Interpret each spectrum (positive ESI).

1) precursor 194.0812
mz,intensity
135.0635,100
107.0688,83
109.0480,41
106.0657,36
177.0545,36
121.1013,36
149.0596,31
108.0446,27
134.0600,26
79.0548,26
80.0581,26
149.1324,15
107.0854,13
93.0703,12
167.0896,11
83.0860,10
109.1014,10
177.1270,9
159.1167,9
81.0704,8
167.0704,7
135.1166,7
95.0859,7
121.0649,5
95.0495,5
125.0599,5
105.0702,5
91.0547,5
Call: Fragment formulas: 177.0545 C10H9O3+, 149.0596 C9H9O2+, 134.0600 C8H8NO+, 108.0446 C6H6NO+, 106.0657 C7H8N+, 79.0548 C6H7+. Ion formula probably C10H12NO3+. Some main peaks are unassigned, so the spectrum may be mixed. tR 9.6 min.

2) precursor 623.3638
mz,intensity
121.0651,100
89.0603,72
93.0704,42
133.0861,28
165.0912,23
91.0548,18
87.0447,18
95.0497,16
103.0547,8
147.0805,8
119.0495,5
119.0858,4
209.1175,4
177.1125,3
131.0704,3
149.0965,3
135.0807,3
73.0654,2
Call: Likely OCCOCCOCCOCCOCCOCCOCCOCCOCCOCCOCCOCCOc1ccccc1 (C30H54O13, [M+H]+). tR 9.7 min.
Ranked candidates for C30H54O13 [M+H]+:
OCCOCCOCCOCCOCCOCCOCCOCCOCCOCCOCCOCCOc1ccccc1 0.71
other 0.29

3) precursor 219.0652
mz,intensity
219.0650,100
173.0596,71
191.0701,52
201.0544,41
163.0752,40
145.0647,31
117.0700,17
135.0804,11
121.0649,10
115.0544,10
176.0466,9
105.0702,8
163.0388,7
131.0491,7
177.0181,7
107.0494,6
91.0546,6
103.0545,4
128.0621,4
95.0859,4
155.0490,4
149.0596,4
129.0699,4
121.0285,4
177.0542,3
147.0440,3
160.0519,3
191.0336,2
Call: Peaks explained: 201.0544 C12H9O3+, 191.0701 C11H11O3+, 173.0596 C11H9O2+, 163.0752 C10H11O2+, 145.0647 C10H9O+, 117.0700 C9H9+. Ion C12H11O4+, likely [M+H]+ of C12H10O4; structure open. tR 9.7 min.
Ranked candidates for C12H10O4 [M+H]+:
Orthosporinin, CC=Cc1cc2cc(O)cc(O)c2c(=O)o1 0.11
other 0.89

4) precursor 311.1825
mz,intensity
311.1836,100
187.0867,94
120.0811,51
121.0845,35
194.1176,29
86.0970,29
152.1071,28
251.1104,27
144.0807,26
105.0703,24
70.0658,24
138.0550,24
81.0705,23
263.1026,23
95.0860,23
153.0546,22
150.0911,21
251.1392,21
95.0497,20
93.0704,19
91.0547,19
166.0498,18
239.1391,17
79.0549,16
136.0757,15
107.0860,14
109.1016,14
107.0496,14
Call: By mass alone: 152.1071 C9H14NO+, 144.0807 C10H10N+, 105.0703 C8H9+, 86.0970 C5H12N+, 81.0705 C6H9+. Commonly read as 86.0970 (leucine or isoleucine immonium), though other structures fit. tR 9.6 min.

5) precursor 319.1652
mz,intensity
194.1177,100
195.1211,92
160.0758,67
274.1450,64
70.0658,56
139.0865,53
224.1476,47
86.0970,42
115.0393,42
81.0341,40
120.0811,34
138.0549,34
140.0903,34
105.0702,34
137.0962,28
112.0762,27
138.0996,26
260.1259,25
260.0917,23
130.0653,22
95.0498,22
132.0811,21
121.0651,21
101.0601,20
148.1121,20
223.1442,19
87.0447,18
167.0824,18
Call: Fragment formulas: 194.1177 C11H16NO2+, 160.0758 C10H10NO+. Ion formula probably C17H23N2O4+. tR 9.6 min.

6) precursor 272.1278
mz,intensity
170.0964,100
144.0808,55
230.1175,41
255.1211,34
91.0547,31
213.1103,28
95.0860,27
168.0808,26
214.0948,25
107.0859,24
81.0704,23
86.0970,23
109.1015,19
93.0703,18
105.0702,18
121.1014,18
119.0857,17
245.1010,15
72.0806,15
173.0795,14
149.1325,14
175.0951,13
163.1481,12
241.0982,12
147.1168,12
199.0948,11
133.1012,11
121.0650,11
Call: Ion C16H18NO3+, likely [M+H]+ of C16H17NO3; structure open. This scan alone may not settle the call. tR 9.6 min.

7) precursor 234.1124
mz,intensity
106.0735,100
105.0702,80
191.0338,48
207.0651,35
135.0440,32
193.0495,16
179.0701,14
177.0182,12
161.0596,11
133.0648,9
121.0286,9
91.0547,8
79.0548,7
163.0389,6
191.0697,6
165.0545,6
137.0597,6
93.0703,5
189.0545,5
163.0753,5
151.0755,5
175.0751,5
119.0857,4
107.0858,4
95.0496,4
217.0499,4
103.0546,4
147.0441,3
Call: Ion formula probably C13H16NO3+. Some main peaks are unassigned, so the spectrum may be mixed. tR 9.7 min.

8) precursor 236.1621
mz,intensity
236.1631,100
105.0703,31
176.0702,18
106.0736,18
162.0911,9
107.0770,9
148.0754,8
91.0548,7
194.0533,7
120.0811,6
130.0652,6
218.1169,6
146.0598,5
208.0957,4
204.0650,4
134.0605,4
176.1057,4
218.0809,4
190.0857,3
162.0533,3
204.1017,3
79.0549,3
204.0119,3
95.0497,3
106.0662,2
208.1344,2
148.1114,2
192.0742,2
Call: Ion formula C12H23NNaO2+; adduct and structure open. Another ion of the same compound would help confirm this. tR 9.6 min.

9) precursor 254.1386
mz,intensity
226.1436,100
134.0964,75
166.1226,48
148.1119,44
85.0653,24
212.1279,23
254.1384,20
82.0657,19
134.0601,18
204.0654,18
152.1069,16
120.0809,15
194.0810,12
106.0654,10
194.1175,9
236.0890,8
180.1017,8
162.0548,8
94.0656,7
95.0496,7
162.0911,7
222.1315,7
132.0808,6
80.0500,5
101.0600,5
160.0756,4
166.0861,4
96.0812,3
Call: Ion formula probably C13H20NO4+. tR 9.7 min.

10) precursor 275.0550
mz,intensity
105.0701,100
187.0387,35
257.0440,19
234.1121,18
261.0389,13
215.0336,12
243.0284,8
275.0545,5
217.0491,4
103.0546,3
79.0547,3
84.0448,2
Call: Main product ions: 215.0336 C12H7O4+, 187.0387 C11H7O3+. Ion formula C14H11O6+; adduct and structure open. tR 9.6 min.

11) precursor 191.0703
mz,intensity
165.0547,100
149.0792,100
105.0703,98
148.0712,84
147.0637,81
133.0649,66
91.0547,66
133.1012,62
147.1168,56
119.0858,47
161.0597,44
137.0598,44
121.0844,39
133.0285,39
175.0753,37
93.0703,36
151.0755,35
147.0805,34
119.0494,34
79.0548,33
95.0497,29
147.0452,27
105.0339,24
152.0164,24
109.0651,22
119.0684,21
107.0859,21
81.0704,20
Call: Mass differences fit CH2O to 161.0597, CO2 to 147.0805, C3H2O3 to 105.0703. By mass alone: 133.0649 C9H9O+, 119.0858 C9H11+, 105.0703 C8H9+, 93.0703 C7H9+, 91.0547 C7H7+. Commonly read as 91.0547 (benzyl or tropylium), though other structures fit. tR 9.5 min.

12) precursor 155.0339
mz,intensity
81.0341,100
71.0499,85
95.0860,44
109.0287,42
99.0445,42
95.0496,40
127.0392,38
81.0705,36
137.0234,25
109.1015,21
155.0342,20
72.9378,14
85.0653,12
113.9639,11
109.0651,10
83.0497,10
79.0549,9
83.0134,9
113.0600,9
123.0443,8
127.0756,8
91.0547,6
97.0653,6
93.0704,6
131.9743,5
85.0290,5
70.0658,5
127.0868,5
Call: Main product ions: 137.0234 C7H5O3+, 127.0392 C6H7O3+, 109.0287 C6H5O2+, 99.0445 C5H7O2+, 81.0341 C5H5O+, 71.0499 C4H7O+. [M+H]+ of C7H6O4; probably patulin, O=C1C=C2C(=CCOC2O)O1 or a near isomer. tR 9.6 min.
Ranked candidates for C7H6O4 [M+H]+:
patulin, O=C1C=C2C(=CCOC2O)O1 0.47
neopatulin, O=C1C=C2COC(O)C=C2O1 0.06
other 0.47

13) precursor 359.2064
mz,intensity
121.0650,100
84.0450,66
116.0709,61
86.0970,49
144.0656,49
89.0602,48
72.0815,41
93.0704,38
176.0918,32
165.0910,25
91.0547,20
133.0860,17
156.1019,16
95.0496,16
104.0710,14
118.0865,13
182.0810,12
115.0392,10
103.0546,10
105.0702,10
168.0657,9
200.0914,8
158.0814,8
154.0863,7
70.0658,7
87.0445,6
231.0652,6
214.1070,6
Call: By mass alone: 144.0656 C6H10NO3+, 121.0650 C8H9O+, 116.0709 C5H10NO2+, 86.0970 C5H12N+, 84.0450 C4H6NO+. Commonly read as 86.0970 (leucine or isoleucine immonium), 84.0450 (glutamate or glutamine fragment), though other structures fit. tR 9.6 min.

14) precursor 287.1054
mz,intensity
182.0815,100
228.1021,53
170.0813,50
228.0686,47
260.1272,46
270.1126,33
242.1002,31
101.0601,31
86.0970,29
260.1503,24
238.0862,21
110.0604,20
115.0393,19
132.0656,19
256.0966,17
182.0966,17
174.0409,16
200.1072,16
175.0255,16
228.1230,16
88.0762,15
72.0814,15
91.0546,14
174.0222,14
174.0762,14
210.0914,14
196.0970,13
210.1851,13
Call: By mass alone: 170.0813 C8H12NO3+, 115.0393 C5H7O3+, 110.0604 C6H8NO+, 101.0601 C5H9O2+, 86.0970 C5H12N+. Commonly read as 86.0970 (leucine or isoleucine immonium), though other structures fit. tR 9.7 min.

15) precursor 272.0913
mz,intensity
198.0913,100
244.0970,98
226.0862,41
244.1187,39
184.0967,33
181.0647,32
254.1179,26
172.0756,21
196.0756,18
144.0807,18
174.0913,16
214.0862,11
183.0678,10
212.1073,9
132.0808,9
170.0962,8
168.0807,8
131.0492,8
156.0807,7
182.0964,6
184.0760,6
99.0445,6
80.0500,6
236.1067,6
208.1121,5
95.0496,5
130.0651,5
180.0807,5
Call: Ion formula probably C15H14NO4+. This scan alone may not settle the call. tR 9.6 min.

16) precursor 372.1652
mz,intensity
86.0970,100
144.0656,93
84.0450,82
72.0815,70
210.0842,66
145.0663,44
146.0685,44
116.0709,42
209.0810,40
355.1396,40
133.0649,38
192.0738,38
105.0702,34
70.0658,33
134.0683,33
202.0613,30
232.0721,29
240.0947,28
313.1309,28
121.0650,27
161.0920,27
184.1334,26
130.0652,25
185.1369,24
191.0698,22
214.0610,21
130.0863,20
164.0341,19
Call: Ion formula probably C17H26NO8+. tR 9.6 min.

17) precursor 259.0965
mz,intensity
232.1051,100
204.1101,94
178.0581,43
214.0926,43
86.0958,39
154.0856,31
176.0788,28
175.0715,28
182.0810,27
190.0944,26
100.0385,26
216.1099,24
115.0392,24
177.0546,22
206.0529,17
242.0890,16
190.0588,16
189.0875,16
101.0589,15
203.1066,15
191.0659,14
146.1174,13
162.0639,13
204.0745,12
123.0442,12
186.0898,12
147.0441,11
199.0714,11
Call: By mass alone: 123.0442 C7H7O2+, 115.0392 C5H7O3+. tR 9.8 min.

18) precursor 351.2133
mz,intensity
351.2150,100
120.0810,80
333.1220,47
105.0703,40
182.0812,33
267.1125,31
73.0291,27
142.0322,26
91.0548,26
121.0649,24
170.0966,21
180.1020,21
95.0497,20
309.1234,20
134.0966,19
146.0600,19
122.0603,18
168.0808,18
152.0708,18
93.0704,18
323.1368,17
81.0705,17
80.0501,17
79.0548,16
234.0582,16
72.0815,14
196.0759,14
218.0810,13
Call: By mass alone: 121.0649 C8H9O+, 120.0810 C8H10N+, 105.0703 C8H9+, 95.0497 C6H7O+, 91.0548 C7H7+. Commonly read as 120.0810 (phenylalanine immonium), 91.0548 (benzyl or tropylium), though other structures fit. tR 9.6 min.

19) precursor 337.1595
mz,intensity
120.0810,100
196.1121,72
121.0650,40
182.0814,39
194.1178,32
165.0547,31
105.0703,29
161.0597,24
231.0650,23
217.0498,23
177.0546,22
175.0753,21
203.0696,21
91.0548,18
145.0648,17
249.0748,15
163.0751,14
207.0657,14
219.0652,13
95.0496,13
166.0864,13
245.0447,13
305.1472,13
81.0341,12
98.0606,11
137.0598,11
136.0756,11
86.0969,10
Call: By mass alone: 145.0648 C10H9O+, 121.0650 C8H9O+, 120.0810 C8H10N+, 105.0703 C8H9+, 91.0548 C7H7+. Commonly read as 120.0810 (phenylalanine immonium), 91.0548 (benzyl or tropylium), though other structures fit. tR 9.6 min.

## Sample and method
Species named by the depositors: Streptomyces
Mass spectrometer: Q Exactive
Run details: extract: methanol; genotype: wild type
Data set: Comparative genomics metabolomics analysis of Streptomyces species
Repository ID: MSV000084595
